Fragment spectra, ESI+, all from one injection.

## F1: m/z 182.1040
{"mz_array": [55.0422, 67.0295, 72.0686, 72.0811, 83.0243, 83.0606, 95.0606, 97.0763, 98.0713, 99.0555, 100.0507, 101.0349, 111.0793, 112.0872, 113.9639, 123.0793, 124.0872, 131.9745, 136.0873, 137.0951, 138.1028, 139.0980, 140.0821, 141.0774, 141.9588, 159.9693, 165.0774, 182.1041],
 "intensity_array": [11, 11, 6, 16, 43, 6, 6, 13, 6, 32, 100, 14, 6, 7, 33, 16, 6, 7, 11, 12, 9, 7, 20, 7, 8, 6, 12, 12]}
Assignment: Tentative composition C7H12N5O+. Elutes at 8.0 min.
Peak assignments: 67.0295 C3H3N2+; 72.0811 C4H10N+; 83.0243 C3H3N2O+; 83.0606 C4H7N2+; 95.0606 C5H7N2+; 97.0763 C5H9N2+; 98.0713 C4H8N3+; 99.0555 C4H7N2O+; 100.0507 C3H6N3O+; 112.0872 C5H10N3+; 123.0793 C6H9N3+•; 124.0872 C6H10N3+; 139.0980 C6H11N4+; 140.0821 C6H10N3O+; 141.0774 C5H9N4O+; 165.0774 C7H9N4O+; 182.1041 precursor

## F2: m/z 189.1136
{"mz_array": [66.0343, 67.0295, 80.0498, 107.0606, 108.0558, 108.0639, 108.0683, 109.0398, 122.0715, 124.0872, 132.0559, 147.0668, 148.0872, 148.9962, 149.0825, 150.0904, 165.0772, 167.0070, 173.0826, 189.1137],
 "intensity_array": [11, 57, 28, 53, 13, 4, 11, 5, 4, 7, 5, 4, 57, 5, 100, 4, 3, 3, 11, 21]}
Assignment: Composition C10H13N4+; not identified further. This scan alone may not settle the call. Elutes at 8.1 min.
Peak assignments: 66.0343 C4H4N+; 67.0295 C3H3N2+; 80.0498 C5H6N+; 107.0606 C6H7N2+; 108.0558 C5H6N3+; 108.0683 C6H8N2+•; 122.0715 C6H8N3+; 124.0872 C6H10N3+; 132.0559 C7H6N3+; 147.0668 C7H7N4+; 148.0872 C8H10N3+; 149.0825 C7H9N4+; 173.0826 C9H9N4+; 189.1137 precursor

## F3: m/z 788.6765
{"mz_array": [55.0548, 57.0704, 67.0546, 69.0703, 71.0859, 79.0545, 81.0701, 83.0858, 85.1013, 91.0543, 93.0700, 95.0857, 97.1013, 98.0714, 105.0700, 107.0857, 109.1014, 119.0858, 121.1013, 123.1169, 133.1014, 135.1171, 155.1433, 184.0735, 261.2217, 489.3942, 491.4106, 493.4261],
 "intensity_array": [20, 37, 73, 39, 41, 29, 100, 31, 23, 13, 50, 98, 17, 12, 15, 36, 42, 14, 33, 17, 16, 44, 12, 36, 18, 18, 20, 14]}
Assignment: By mass alone: 155.1433 C10H19O+, 135.1171 C10H15+, 133.1014 C10H13+, 123.1169 C9H15+, 121.1013 C9H13+, 119.0858 C9H11+, 109.1014 C8H13+, 107.0857 C8H11+, 105.0700 C8H9+, 98.0714 C4H8N3+, 97.1013 C7H13+, 95.0857 C7H11+, 93.0700 C7H9+, 91.0543 C7H7+, 85.1013 C6H13+, 83.0858 C6H11+, 81.0701 C6H9+, 79.0545 C6H7+, 71.0859 C5H11+, 69.0703 C5H9+, 67.0546 C5H7+, 57.0704 C4H9+, 55.0548 C4H7+. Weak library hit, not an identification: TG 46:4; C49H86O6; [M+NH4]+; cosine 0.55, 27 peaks. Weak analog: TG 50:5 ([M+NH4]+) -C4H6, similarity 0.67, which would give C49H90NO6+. Elutes at 8.1 min.

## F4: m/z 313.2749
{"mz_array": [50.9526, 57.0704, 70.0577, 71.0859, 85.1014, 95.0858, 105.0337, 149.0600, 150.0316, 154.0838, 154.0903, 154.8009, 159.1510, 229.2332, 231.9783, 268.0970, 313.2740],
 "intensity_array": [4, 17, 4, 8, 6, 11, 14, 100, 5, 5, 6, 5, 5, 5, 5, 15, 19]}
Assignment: Tentative composition C19H37O3+. This scan alone may not settle the call. Elutes at 8.1 min.

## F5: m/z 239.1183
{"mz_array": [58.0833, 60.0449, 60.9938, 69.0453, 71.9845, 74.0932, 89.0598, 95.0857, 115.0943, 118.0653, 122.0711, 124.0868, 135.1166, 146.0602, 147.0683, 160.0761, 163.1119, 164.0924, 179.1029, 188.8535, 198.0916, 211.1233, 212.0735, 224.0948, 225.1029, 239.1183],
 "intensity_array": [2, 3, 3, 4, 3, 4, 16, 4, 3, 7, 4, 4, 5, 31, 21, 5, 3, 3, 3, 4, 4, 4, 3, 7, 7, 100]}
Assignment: Tentative composition C15H15N2O+. Elutes at 8.1 min.
Peak assignments: 60.0449 C2H6NO+; 69.0453 C3H5N2+; 95.0857 C7H11+; 118.0653 C8H8N+; 146.0602 C9H8NO+; 147.0683 C9H9NO+•; 160.0761 C10H10NO+; 198.0916 C13H12NO+; 211.1233 C14H15N2+; 224.0948 C14H12N2O+•; 225.1029 C14H13N2O+; 239.1183 precursor

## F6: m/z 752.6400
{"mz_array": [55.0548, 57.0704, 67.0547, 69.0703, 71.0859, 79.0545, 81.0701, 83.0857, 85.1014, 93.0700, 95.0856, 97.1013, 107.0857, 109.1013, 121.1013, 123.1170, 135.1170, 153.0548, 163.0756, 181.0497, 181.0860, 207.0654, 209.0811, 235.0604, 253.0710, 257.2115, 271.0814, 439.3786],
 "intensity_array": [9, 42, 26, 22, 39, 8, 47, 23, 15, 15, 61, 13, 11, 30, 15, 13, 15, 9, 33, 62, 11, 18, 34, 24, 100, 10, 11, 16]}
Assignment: Tentative composition C45H86NO7+. Elutes at 8.1 min.
Peak assignments: 55.0548 C4H7+; 57.0704 C4H9+; 67.0547 C5H7+; 69.0703 C5H9+; 71.0859 C5H11+; 79.0545 C6H7+; 81.0701 C6H9+; 83.0857 C6H11+; 85.1014 C6H13+; 93.0700 C7H9+; 95.0856 C7H11+; 97.1013 C7H13+; 107.0857 C8H11+; 109.1013 C8H13+; 121.1013 C9H13+; 123.1170 C9H15+; 135.1170 C10H15+; 153.0548 C8H9O3+; 163.0756 C10H11O2+; 181.0497 C9H9O4+; 181.0860 C10H13O3+; 207.0654 C11H11O4+; 209.0811 C11H13O4+; 235.0604 C12H11O5+; 253.0710 C12H13O6+; 257.2115 C15H29O3+; 271.0814 C12H15O7+; 439.3786 C27H51O4+

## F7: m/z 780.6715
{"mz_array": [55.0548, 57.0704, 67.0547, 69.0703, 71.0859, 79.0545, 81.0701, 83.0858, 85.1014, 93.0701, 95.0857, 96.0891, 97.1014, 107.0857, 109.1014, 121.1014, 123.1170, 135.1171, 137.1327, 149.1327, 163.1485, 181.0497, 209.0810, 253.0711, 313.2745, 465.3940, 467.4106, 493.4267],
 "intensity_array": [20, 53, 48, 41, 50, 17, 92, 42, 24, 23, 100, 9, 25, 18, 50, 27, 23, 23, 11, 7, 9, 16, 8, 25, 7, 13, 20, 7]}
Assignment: C47H90NO7+; most likely C47H86O7 as [M+NH4]+. No structure assigned. Elutes at 8.1 min.
Peak assignments: 55.0548 C4H7+; 57.0704 C4H9+; 67.0547 C5H7+; 69.0703 C5H9+; 71.0859 C5H11+; 79.0545 C6H7+; 81.0701 C6H9+; 83.0858 C6H11+; 85.1014 C6H13+; 93.0701 C7H9+; 95.0857 C7H11+; 97.1014 C7H13+; 107.0857 C8H11+; 109.1014 C8H13+; 121.1014 C9H13+; 123.1170 C9H15+; 135.1171 C10H15+; 137.1327 C10H17+; 149.1327 C11H17+; 163.1485 C12H19+; 181.0497 C9H9O4+; 209.0810 C11H13O4+; 253.0711 C12H13O6+; 313.2745 C19H37O3+; 465.3940 C29H53O4+; 467.4106 C29H55O4+; 493.4267 C31H57O4+

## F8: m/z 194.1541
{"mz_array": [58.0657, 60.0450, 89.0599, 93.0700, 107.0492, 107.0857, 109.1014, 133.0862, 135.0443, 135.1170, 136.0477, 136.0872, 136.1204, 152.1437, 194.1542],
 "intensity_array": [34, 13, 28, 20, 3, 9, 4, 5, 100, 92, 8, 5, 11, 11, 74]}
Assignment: C12H20NO+; most likely C12H19NO as [M+H]+. No structure assigned. This scan alone may not settle the call. Elutes at 8.1 min.
Peak assignments: 58.0657 C3H8N+; 60.0450 C2H6NO+; 93.0700 C7H9+; 107.0857 C8H11+; 135.1170 C10H15+; 152.1437 C10H18N+; 194.1542 precursor

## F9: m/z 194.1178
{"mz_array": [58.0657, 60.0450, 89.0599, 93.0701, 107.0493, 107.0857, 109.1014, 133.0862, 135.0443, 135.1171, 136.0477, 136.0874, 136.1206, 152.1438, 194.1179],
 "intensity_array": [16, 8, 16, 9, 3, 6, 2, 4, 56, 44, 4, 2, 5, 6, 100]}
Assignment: Tentative composition C11H16NO2+. Elutes at 8.1 min.
Peak assignments: 58.0657 C3H8N+; 60.0450 C2H6NO+; 93.0701 C7H9+; 107.0493 C7H7O+; 107.0857 C8H11+; 109.1014 C8H13+; 135.0443 C8H7O2+; 135.1171 C10H15+; 194.1179 precursor
Candidates, with the chance of each: (3-carboxyphenyl)methyl-trimethylazanium, C[N+](C)(C)Cc1cccc(C(=O)O)c1 as [M]+, p=0.30; (4-carboxyphenyl)methyl-trimethylazanium, C[N+](C)(C)Cc1ccc(C(=O)O)cc1 as [M]+, p=0.17; 1,3-Benzodioxolylbutanamine, CCC(N)Cc1ccc2c(c1)OCO2 as [M+H]+, p=0.07; something else, p=0.46

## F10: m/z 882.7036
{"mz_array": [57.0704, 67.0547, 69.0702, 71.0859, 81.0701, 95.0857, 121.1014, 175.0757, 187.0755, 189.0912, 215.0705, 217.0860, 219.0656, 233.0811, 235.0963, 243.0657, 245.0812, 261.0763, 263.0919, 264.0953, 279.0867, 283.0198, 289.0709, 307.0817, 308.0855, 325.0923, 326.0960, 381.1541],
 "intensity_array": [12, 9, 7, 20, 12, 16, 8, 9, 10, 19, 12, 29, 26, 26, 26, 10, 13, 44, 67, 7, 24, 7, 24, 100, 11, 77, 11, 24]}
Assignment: By mass alone: 121.1014 C9H13+, 95.0857 C7H11+, 81.0701 C6H9+, 71.0859 C5H11+, 69.0702 C5H9+, 67.0547 C5H7+, 57.0704 C4H9+. Elutes at 8.1 min.

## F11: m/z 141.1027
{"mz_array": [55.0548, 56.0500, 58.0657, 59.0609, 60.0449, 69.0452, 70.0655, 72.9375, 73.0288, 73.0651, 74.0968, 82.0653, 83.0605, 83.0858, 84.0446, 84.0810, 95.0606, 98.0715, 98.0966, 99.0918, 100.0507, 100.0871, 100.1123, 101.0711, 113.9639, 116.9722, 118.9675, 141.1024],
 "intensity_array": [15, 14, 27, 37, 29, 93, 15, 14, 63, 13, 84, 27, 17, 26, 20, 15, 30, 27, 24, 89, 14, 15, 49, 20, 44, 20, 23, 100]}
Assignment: C7H13N2O+; most likely C7H12N2O as [M+H]+. No structure assigned. Elutes at 8.2 min.
Peak assignments: 55.0548 C4H7+; 56.0500 C3H6N+; 58.0657 C3H8N+; 59.0609 C2H7N2+; 60.0449 C2H6NO+; 69.0452 C3H5N2+; 70.0655 C4H8N+; 73.0651 C4H9O+; 74.0968 C4H12N+; 82.0653 C5H8N+; 83.0605 C4H7N2+; 83.0858 C6H11+; 84.0446 C4H6NO+; 84.0810 C5H10N+; 95.0606 C5H7N2+; 98.0966 C6H12N+; 99.0918 C5H11N2+; 101.0711 C4H9N2O+; 141.1024 precursor

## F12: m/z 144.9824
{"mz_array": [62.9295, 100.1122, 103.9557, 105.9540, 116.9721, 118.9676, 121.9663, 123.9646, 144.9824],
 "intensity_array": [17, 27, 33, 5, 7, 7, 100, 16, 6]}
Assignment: Likely inorganic or metal-containing ion. Elutes at 8.2 min.

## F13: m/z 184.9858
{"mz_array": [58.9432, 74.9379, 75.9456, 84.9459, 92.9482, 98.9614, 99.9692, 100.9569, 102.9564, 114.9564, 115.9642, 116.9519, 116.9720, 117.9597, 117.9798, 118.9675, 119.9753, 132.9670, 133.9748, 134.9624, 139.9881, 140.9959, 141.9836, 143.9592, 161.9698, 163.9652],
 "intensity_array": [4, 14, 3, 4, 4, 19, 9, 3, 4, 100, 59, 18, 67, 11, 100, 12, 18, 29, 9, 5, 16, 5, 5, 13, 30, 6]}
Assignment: Likely inorganic or metal-containing ion. Elutes at 8.2 min.

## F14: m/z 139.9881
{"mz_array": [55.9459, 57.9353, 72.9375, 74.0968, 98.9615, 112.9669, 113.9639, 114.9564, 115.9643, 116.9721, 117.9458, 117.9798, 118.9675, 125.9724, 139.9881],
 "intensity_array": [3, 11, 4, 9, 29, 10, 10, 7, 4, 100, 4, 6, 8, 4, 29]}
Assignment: Likely inorganic or metal-containing ion. Elutes at 8.2 min.

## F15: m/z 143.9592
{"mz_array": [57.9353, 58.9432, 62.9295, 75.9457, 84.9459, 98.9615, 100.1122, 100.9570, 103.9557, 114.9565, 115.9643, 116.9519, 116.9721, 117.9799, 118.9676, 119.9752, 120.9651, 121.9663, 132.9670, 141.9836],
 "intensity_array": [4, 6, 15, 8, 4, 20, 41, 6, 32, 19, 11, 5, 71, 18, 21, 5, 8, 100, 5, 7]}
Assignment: Likely inorganic or metal-containing ion. Elutes at 8.2 min.

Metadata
Instrument: Q Exactive
Study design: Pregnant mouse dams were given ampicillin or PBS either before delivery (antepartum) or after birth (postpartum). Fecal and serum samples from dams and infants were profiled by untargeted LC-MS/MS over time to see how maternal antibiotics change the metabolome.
Run type: blank
Method: C18 positive mode DDA Q Exactive
Dataset: Maternal Infant Mouse Antibiotics
